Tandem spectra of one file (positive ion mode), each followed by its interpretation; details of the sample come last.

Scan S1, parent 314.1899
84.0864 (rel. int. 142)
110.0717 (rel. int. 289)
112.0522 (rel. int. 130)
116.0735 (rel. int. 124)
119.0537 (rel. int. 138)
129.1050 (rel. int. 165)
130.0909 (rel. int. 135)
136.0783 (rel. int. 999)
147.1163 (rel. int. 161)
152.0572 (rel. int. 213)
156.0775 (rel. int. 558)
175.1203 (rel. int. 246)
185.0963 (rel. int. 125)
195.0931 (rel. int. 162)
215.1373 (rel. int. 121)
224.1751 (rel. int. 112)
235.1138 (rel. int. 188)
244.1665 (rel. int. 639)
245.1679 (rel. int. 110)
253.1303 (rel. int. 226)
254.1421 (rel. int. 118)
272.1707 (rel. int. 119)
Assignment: Small ions: 147.1163 C11H15+. tR 2.4 min.

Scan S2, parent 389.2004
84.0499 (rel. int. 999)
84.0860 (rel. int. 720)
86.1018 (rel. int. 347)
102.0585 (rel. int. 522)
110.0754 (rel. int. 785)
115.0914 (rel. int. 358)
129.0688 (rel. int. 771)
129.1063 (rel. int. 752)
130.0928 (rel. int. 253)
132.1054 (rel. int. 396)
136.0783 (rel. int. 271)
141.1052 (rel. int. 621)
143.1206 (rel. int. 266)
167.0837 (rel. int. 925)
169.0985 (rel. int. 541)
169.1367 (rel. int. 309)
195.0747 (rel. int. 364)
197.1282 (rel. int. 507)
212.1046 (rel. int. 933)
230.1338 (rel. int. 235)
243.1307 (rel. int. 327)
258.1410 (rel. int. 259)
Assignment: Tentative composition C16H29N4O7+. Some main peaks are unassigned, so the spectrum may be mixed. tR 2.4 min.

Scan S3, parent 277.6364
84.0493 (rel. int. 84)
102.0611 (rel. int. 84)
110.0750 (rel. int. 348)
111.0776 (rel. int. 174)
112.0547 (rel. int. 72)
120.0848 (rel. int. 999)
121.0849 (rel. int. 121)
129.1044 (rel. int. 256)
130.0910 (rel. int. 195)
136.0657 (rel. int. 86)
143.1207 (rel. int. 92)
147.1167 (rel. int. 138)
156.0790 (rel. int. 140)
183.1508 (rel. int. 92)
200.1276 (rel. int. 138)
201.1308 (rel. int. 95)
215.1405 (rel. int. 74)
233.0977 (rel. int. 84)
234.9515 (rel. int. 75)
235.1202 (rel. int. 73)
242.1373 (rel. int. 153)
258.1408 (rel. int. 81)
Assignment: Not annotated. tR 2.4 min.

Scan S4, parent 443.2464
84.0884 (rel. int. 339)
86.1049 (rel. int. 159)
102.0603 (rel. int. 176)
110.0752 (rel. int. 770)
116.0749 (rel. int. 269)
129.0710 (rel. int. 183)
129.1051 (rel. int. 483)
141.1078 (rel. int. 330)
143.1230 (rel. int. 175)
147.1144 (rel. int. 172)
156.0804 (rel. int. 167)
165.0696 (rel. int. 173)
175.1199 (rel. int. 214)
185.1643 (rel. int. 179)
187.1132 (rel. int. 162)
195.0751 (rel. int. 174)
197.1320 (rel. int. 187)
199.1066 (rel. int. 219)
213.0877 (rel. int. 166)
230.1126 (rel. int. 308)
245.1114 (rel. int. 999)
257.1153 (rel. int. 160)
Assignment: Small ions: 156.0804 C11H10N+, 129.0710 C10H9+. tR 2.4 min.

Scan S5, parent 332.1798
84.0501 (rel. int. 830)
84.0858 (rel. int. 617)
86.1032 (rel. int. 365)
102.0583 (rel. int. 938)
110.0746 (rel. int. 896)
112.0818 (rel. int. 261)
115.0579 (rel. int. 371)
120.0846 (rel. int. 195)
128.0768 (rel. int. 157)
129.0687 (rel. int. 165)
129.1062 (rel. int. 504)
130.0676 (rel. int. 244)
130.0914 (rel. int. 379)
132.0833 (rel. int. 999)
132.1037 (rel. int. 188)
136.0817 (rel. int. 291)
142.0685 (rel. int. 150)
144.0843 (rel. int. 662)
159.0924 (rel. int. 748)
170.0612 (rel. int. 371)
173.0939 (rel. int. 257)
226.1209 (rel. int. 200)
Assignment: Tentative composition C14H26N3O6+. This scan alone may not settle the call. Some main peaks are unassigned, so the spectrum may be mixed. tR 2.5 min.

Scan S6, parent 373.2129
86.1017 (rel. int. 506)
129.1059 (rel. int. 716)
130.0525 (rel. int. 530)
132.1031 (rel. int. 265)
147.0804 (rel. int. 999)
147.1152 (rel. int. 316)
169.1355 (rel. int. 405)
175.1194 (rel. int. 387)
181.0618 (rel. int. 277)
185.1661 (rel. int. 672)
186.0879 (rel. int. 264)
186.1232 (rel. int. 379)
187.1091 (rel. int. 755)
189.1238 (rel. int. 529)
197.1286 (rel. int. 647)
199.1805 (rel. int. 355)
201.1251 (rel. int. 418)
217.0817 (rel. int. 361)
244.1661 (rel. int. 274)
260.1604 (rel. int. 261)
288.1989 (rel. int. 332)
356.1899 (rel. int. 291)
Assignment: Tentative composition C18H33N2O4S+. tR 2.5 min.
Peak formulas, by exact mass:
- 130.0525 = C8H6N2+•
- 132.1031 = C6H14NO2+
- 147.0804 = C10H11O+
- 181.0618 = C8H9N2O3+ (loss of C10H24OS)
- 185.1661 = C10H21N2O+ (loss of C8H12O3S)
- 187.1091 = C8H15N2O3+ (loss of C10H18OS)
- 189.1238 = C8H17N2O3+ (loss of C10H16OS)
- 197.1286 = C10H17N2O2+ (loss of C8H16O2S)
- 199.1805 = C11H23N2O+ (loss of C7H10O3S)
- 260.1604 = C17H24S+•
- 288.1989 = C15H30NO2S+ (loss of C3H3NO2)
- 356.1899 = C18H30NO4S+ (loss of NH3)

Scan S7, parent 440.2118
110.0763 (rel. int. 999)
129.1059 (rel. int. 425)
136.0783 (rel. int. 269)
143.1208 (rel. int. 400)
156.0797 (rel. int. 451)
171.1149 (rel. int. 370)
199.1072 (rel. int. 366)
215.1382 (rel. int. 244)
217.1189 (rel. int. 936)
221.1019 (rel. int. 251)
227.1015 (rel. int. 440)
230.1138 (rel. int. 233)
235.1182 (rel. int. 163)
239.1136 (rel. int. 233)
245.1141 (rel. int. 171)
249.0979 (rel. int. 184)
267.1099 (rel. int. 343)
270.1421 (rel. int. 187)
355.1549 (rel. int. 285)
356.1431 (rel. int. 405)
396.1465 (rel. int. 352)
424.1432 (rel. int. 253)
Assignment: Not annotated. tR 2.5 min.

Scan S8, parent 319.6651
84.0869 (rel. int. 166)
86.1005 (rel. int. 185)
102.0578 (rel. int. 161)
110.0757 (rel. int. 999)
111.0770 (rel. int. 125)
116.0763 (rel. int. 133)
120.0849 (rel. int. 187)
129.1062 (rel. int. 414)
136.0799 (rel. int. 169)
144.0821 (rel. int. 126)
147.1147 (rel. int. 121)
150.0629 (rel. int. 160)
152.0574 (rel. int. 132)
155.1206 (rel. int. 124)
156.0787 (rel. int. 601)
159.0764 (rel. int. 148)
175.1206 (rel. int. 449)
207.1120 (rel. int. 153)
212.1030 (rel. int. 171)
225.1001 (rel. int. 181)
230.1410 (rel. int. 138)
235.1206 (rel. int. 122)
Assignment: No confident match or formula. tR 2.5 min.

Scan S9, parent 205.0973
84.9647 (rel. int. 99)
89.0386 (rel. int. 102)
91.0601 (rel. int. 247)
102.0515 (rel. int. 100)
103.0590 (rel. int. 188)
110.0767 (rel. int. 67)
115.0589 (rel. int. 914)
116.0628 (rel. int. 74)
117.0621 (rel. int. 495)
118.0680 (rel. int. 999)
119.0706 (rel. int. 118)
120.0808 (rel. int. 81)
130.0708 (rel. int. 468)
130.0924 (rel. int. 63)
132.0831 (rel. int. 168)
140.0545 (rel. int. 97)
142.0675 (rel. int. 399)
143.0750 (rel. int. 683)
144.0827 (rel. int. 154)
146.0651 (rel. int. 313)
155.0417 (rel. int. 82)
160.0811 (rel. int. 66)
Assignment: Tentative composition C11H13N2O2+. This scan alone may not settle the call. Some main peaks are unassigned, so the spectrum may be mixed. tR 2.5 min.

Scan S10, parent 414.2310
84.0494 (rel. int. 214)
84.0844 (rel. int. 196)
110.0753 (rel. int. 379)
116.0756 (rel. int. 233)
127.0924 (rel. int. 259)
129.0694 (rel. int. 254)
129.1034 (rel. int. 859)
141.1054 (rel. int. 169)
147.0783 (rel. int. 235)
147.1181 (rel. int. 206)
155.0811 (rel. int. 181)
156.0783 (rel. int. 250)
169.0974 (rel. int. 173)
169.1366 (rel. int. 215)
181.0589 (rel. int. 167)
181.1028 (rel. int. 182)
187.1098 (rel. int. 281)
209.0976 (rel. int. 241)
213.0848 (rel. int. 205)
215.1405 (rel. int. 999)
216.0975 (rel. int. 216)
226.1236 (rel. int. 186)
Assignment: Tentative composition C18H32N5O6+. This scan alone may not settle the call. tR 2.5 min.
Peak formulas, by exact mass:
- 129.0694 = C10H9+
- 129.1034 = C6H13N2O+
- 155.0811 = C7H11N2O2+
- 169.0974 = C8H13N2O2+
- 187.1098 = C11H13N3+•
- 209.0976 = C15H13O+
- 213.0848 = C7H11N5O3+•
- 215.1405 = C10H19N2O3+ (loss of C8H13N3O3)
- 216.0975 = C8H14N3O4+ (loss of C10H18N2O2)
- 226.1236 = C15H16NO+ (loss of C3H16N4O5)

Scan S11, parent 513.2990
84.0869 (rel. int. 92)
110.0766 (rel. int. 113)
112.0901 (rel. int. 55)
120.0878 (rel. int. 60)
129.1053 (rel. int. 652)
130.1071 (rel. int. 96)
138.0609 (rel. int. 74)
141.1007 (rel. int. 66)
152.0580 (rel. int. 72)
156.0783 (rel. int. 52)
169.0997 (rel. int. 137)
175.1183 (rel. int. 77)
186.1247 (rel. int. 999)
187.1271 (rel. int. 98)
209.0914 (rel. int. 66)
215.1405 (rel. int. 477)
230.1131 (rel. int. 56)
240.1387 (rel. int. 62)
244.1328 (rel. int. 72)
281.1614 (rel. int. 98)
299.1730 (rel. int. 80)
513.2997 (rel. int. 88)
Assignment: C23H41N6O7+; most likely C23H40N6O7 as [M+H]+. No structure assigned. tR 2.5 min.
Peak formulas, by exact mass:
- 175.1183 = C6H15N4O2+
- 186.1247 = C8H16N3O2+
- 209.0914 = C10H13N2O3+
- 215.1405 = C10H19N2O3+
- 230.1131 = C9H16N3O4+
- 240.1387 = C16H18NO+
- 244.1328 = C15H18NO2+
- 299.1730 = C13H23N4O4+
- 513.2997 = C23H41N6O7+ precursor
Candidates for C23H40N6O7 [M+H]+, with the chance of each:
- CC(=O)NC(C)C(=O)NCC(=O)NC(CCCCN)C(=O)N1CCCC1C(=O)NC(C(=O)O)C(C)C (in silico) 0.13
- other 0.87

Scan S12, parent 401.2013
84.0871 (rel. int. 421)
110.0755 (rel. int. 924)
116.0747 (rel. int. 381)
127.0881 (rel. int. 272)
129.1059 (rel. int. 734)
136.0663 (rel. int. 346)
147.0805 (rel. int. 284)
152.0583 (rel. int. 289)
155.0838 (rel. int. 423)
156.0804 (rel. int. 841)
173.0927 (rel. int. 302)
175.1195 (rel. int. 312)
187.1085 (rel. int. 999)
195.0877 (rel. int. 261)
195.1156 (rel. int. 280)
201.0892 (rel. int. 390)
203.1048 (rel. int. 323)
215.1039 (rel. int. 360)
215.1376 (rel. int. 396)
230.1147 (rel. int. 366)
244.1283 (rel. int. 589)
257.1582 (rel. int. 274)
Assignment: Small ions: 156.0804 C11H10N+. tR 2.5 min.

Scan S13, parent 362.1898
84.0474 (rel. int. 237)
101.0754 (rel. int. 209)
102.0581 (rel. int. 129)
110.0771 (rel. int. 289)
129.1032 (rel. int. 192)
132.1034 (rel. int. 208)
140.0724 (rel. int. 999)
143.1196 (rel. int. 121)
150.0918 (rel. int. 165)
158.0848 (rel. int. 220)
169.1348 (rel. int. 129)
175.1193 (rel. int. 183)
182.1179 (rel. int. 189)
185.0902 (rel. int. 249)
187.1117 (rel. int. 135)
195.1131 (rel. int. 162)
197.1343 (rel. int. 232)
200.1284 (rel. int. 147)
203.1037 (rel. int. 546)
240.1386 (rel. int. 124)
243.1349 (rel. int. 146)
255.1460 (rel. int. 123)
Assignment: Composition C15H28N3O7+; not identified further. This scan alone may not settle the call. tR 2.5 min.

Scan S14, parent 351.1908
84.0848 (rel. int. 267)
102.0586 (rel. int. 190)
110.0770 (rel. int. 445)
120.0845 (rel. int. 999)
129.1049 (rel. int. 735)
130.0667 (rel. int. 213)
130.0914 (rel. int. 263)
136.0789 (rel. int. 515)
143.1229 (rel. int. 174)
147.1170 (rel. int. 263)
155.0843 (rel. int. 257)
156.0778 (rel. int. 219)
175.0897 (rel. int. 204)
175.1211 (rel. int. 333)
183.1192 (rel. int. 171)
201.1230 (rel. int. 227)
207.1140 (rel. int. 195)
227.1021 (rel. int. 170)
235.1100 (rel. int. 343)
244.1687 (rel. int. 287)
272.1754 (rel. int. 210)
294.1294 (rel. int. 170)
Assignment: Small ions: 147.1170 C11H15+. tR 2.6 min.

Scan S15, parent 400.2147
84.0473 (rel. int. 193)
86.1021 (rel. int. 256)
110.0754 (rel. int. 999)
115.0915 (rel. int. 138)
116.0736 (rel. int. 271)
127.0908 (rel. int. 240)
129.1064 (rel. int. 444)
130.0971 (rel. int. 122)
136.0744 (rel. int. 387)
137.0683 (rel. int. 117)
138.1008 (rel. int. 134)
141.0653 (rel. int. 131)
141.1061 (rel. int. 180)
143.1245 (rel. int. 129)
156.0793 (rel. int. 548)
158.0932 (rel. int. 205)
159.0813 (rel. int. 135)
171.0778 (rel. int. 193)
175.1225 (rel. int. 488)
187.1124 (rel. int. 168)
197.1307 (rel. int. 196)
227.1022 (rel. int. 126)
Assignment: Small ions: 141.0653 C6H9N2O2+, 130.0971 C5H12N3O+. tR 2.6 min.

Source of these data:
Organism or sample type: Mus musculus
MS platform: maXis 4G
Preparation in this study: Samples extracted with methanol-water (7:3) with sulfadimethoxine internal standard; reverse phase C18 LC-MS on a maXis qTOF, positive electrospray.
Extract: methanol-water (7:3)
Treatment: PLT bile acid gavage
Material: duodenum
Project: Bile acids gavage experiment
Repository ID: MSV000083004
